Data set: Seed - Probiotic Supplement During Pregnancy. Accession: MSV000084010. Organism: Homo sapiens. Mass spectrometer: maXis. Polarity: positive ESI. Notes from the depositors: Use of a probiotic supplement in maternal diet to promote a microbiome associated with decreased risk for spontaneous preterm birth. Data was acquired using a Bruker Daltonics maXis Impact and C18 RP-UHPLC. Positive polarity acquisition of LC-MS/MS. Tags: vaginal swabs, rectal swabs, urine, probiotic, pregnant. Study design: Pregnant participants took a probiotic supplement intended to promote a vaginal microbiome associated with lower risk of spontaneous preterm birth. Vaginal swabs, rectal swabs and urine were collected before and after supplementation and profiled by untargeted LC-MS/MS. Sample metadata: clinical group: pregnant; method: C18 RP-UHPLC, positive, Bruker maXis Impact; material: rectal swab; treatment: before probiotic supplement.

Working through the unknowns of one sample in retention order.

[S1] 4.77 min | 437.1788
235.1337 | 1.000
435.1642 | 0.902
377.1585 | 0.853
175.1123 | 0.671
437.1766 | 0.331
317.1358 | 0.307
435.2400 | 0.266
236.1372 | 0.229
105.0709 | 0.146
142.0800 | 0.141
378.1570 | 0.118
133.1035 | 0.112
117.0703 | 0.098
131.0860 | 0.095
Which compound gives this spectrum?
Ion C20H30NaO9+, likely [M+Na]+ of C20H30O9; structure open. Estimated probability 0.75.
Peaks:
- m/z 437.1766 C20H30NaO9+ (precursor)
- m/z 377.1585 C18H26NaO7+ (C2H4O2 lost)
- m/z 235.1337 C14H19O3+
- m/z 175.1123 C12H15O+
- m/z 131.0860 C10H11+
- m/z 117.0703 C9H9+
- m/z 105.0709 C8H9+
Candidates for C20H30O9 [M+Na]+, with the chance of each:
- C=C(CCOC(C)=O)CC1CC(OC(C)=O)C(OC(C)=O)C(CCOC(C)=O)O1: 0.07
- C=CC(CC(COC(C)=O)OC(C)=O)OC(C=C)CC(COC(C)=O)OC(C)=O: 0.05
- none of these: 0.88

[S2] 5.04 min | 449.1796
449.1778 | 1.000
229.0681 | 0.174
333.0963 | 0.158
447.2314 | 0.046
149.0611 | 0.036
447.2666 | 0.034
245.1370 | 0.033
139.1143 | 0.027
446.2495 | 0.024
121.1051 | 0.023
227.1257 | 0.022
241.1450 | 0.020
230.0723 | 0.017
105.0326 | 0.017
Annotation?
Tentative composition C21H30NaO9+. A better scan would help confirm this. Estimated probability 0.72.
Peaks:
- m/z 449.1778 C21H30NaO9+ (precursor)
- m/z 333.0963 C15H18NaO7+
- m/z 241.1450 C13H21O4+
- m/z 229.0681 C8H14NaO6+
- m/z 149.0611 C9H9O2+

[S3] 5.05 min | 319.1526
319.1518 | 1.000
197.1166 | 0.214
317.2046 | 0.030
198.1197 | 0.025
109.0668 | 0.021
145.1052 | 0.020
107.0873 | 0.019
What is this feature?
Tentative composition C16H24NaO5+. Estimated probability 0.51.
Peaks:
- m/z 319.1518 C16H24NaO5+ (precursor)
- m/z 109.0668 C7H9O+
- m/z 107.0873 C8H11+
